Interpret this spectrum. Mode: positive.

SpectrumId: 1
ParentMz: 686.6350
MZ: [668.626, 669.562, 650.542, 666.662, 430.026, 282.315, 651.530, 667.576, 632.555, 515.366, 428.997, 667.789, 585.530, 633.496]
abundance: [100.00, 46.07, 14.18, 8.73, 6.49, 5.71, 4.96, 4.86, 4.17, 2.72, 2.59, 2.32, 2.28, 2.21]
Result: Likely inorganic or metal-containing ion. Estimated probability 0.65. tR 18.2 min.

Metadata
Organism or sample type: Fungi
Acquired on: amaZon X
Preparation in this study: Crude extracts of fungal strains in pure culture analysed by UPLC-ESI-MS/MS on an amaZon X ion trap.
Method: UPLC-ESI-MS/MS, amaZon X
Setting: root endosphere isolate
Material: crude extract of pure fungal culture
Title: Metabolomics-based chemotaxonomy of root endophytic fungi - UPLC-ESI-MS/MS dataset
